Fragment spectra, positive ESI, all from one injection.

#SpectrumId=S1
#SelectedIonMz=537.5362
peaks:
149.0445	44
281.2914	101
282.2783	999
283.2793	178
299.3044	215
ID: Likely formula C34H68N2O2 ([M+H]+, ion C34H69N2O2+). A better scan would help confirm this. Estimated probability 0.93. Elutes at 394 s.
Peak formulas, by exact mass: 299.3044 = C18H39N2O+; 282.2783 = C18H36NO+; 281.2914 = C18H37N2+
Structure candidates for C34H68N2O2 [M+H]+, most likely first: N-[2-(hexadecanoylamino)ethyl]hexadecanamide, CCCCCCCCCCCCCCCC(=O)NCCNC(=O)CCCCCCCCCCCCCCC: 0.45; none of these: 0.55

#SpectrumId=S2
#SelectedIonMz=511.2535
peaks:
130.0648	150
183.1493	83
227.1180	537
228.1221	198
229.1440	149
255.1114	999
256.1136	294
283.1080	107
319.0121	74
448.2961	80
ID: Likely formula C27H34N4O6 ([M+H]+, ion C27H35N4O6+). A better scan would help confirm this. Estimated probability 0.86. Elutes at 326 s.
Peak formulas, by exact mass: 283.1080 = C16H15N2O3+; 255.1114 = C15H15N2O2+; 227.1180 = C14H15N2O+; 183.1493 = C10H19N2O+; 130.0648 = C9H8N+

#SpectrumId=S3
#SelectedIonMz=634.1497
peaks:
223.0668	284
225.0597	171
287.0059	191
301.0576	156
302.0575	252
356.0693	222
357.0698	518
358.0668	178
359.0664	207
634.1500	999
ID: Ion formula probably C39H24NO8+. Estimated probability 0.52. Elutes at 409 s.

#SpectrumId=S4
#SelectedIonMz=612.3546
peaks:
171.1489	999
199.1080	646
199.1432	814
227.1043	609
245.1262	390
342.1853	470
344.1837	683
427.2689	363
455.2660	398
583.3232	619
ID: Unknown. Elutes at 317 s.

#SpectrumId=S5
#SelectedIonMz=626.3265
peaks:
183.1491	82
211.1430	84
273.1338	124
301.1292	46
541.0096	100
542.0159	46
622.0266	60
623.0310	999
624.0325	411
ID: Ion formula probably C31H44N7O7+. A better scan would help confirm this. Some main peaks are unassigned, so the spectrum may be mixed. Elutes at 354 s.

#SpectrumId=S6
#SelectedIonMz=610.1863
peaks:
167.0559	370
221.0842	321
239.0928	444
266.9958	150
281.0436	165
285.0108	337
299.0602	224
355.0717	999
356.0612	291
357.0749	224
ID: Likely siloxane background ion. A better scan would help confirm this. Estimated probability 0.93. Elutes at 401 s.

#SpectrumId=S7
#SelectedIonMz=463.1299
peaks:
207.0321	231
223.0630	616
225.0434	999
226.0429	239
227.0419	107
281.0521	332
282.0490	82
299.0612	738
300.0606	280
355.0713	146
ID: No annotation. Elutes at 389 s.

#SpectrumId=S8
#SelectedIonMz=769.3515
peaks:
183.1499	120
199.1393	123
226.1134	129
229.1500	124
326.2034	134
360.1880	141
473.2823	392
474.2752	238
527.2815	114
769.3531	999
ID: Likely formula C39H50N6O9 ([M+Na]+, ion C39H50N6NaO9+). Another ion of the same compound would help confirm this. Estimated probability 0.88. Elutes at 320 s.
Peak formulas, by exact mass: 769.3531 = C39H50N6NaO9+ precursor; 229.1500 = C9H22N2NaO3+; 183.1499 = C10H19N2O+

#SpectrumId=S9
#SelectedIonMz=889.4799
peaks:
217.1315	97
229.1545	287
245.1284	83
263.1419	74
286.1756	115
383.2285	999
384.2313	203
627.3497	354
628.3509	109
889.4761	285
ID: Tentatively CCC(C)C(NC(=O)C1CCCN1C(=O)CNC(=O)C1CCCN1C(=O)C(Cc1ccccc1)NC(=O)C1CCCN1C(=O)C(Cc1ccc(O)cc1)NC(=O)C(N)C(C)C)C(=O)O or a related isomer (C46H64N8O10, [M+H]+). Likely class: Carboxylic acids and derivatives. Estimated probability 0.51. Elutes at 302 s.
Peak formulas, by exact mass: 889.4761 = C46H65N8O10+ precursor; 263.1419 = C19H19O+; 229.1545 = C11H21N2O3+; 217.1315 = C13H17N2O+
Structure candidates for C46H64N8O10 [M+H]+, most likely first: CCC(C)C(NC(=O)C1CCCN1C(=O)CNC(=O)C1CCCN1C(=O)C(Cc1ccccc1)NC(=O)C1CCCN1C(=O)C(Cc1ccc(O)cc1)NC(=O)C(N)C(C)C)C(=O)O: 0.38; none of these: 0.62

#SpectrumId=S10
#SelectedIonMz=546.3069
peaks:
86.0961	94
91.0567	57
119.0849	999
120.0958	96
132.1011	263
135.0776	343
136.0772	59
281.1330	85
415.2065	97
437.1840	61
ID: By mass alone: 119.0849 C9H11+, 86.0961 C5H12N+. Elutes at 373 s.

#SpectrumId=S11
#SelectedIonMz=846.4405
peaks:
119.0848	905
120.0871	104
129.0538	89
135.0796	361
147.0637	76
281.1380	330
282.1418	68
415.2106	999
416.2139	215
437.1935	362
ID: Ion formula probably C48H64NO12+. Another ion of the same compound would help confirm this. Estimated probability 0.64. Elutes at 370 s.
Peak formulas, by exact mass: 437.1935 = C26H29O6+; 415.2106 = C24H31O6+; 281.1380 = C15H21O5+; 147.0637 = C6H11O4+; 135.0796 = C9H11O+; 129.0538 = C6H9O3+; 119.0848 = C9H11+

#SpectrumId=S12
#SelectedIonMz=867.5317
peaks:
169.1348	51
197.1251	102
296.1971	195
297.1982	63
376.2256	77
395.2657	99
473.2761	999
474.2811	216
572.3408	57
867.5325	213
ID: Likely formula C45H70N8O9 ([M+H]+, ion C45H71N8O9+). Estimated probability 0.79. Elutes at 326 s.

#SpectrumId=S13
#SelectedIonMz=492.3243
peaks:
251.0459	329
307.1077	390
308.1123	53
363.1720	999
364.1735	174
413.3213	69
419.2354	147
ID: [M+NH4]+ of C28H43O4P; best candidate, uncertain: bis(2,4-ditert-butylphenyl) hydrogen phosphate, CC(C)(C)c1ccc(OP(=O)(O)Oc2ccc(C(C)(C)C)cc2C(C)(C)C)c(C(C)(C)C)c1. Estimated probability 0.62. Elutes at 405 s.
Peak formulas, by exact mass: 419.2354 = C24H36O4P+ (loss of C4H11N); 363.1720 = C20H28O4P+; 307.1077 = C16H20O4P+
Structure candidates for C28H43O4P [M+NH4]+, most likely first: bis(2,4-ditert-butylphenyl) hydrogen phosphate, CC(C)(C)c1ccc(OP(=O)(O)Oc2ccc(C(C)(C)C)cc2C(C)(C)C)c(C(C)(C)C)c1: 0.62; bis(2,6-ditert-butylphenyl) hydrogen phosphate, CC(C)(C)c1cccc(C(C)(C)C)c1OP(=O)(O)Oc1c(C(C)(C)C)cccc1C(C)(C)C: 0.04; bis(3,5-ditert-butylphenyl) hydrogen phosphate, CC(C)(C)c1cc(OP(=O)(O)Oc2cc(C(C)(C)C)cc(C(C)(C)C)c2)cc(C(C)(C)C)c1: 0.03; none of these: 0.31

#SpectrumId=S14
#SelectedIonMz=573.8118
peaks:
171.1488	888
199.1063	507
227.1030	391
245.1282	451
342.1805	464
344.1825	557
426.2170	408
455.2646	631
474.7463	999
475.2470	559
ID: No annotation. Elutes at 299 s.

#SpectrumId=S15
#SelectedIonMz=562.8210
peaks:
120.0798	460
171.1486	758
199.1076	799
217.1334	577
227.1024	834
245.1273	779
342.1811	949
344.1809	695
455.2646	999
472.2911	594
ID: No annotation. Elutes at 300 s.

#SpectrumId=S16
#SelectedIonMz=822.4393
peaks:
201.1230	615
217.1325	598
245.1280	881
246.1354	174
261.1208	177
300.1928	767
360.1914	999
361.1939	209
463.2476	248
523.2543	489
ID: Likely formula C42H59N7O10 ([M+H]+, ion C42H60N7O10+). Estimated probability 0.86. Elutes at 296 s.
Peak formulas, by exact mass: 261.1208 = C14H17N2O3+; 245.1280 = C14H17N2O2+; 217.1325 = C13H17N2O+; 201.1230 = C9H17N2O3+
Structure candidates for C42H59N7O10 [M+H]+, most likely first: CC(C)CC(NC(=O)C(N)CO)C(=O)NC(C(=O)NC(Cc1ccc(O)cc1)C(=O)N1CCCC1C(=O)NC(Cc1ccccc1)C(=O)N1CCCC1C(=O)O)C(C)C (in silico): 0.11; CCC(C)C(NC(=O)C(N)CO)C(=O)NC(C(=O)NC(Cc1ccc(O)cc1)C(=O)N1CCCC1C(=O)NC(Cc1ccccc1)C(=O)N1CCCC1C(=O)O)C(C)C (in silico): 0.04; none of these: 0.85

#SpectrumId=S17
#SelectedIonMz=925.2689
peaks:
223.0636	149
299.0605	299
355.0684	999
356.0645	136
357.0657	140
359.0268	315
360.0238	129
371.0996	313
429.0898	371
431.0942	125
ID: Likely siloxane background ion. Estimated probability 0.95. Elutes at 412 s.

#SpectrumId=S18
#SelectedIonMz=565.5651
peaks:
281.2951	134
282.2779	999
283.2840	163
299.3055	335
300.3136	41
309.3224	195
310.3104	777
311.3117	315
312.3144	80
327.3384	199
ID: Likely N-[2-(hexadecanoylamino)ethyl]octadecanamide, CCCCCCCCCCCCCCCCCC(=O)NCCNC(=O)CCCCCCCCCCCCCCC or a close isomer (C36H72N2O2, [M+H]+). Likely class: Fatty Acyls. Estimated probability 0.73. Elutes at 396 s.
Peak formulas, by exact mass: 310.3104 = C20H40NO+; 309.3224 = C20H41N2+; 299.3055 = C18H39N2O+; 282.2779 = C18H36NO+; 281.2951 = C18H37N2+
Structure candidates for C36H72N2O2 [M+H]+, most likely first: N-[2-(hexadecanoylamino)ethyl]octadecanamide, CCCCCCCCCCCCCCCCCC(=O)NCCNC(=O)CCCCCCCCCCCCCCC: 0.73; none of these: 0.27

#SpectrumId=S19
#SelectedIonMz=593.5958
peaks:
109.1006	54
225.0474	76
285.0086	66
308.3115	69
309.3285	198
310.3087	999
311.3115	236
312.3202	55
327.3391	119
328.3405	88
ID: Likely formula C38H76N2O2 ([M+H]+, ion C38H77N2O2+). A better scan would help confirm this. Estimated probability 0.79. Elutes at 407 s.
Peak formulas, by exact mass: 310.3087 = C20H40NO+; 109.1006 = C8H13+
Structure candidates for C38H76N2O2 [M+H]+, most likely first: CCCCCCCCCCCCCCCCCC(=O)NCCNC(=O)CCCCCCCCCCCCCCCCC: 0.35; CC(C)CCCCCCCCCCCCCCC(=O)NCCNC(=O)CCCCCCCCCCCCCCC(C)C: 0.04; none of these: 0.61

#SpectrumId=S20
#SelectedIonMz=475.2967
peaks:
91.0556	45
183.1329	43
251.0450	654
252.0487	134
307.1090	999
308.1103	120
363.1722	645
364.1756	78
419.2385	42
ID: Likely formula C28H43O4P ([M+H]+, ion C28H44O4P+). Estimated probability 0.88. Elutes at 405 s.
Peak formulas, by exact mass: 363.1722 = C20H28O4P+; 307.1090 = C16H20O4P+; 251.0450 = C12H12O4P+
Structure candidates for C28H43O4P [M+H]+, most likely first: bis(2,4-ditert-butylphenyl) hydrogen phosphate, CC(C)(C)c1ccc(OP(=O)(O)Oc2ccc(C(C)(C)C)cc2C(C)(C)C)c(C(C)(C)C)c1: 0.30; bis(2,6-ditert-butylphenyl) hydrogen phosphate, CC(C)(C)c1cccc(C(C)(C)C)c1OP(=O)(O)Oc1c(C(C)(C)C)cccc1C(C)(C)C: 0.07; CC(C)(C)CC(C)(C)c1ccc(OP(=O)(O)Oc2ccc(C(C)(C)CC(C)(C)C)cc2)cc1: 0.04; bis(3,5-ditert-butylphenyl) hydrogen phosphate, CC(C)(C)c1cc(OP(=O)(O)Oc2cc(C(C)(C)C)cc(C(C)(C)C)c2)cc(C(C)(C)C)c1: 0.03; none of these: 0.56

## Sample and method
Sample origin: Staphylococcus aureus
MS platform: impact
Time: 3.0 h
Strain: TCH1516
Method: positive polarity, MS2
Medium: RPMI + 10% LB
Title: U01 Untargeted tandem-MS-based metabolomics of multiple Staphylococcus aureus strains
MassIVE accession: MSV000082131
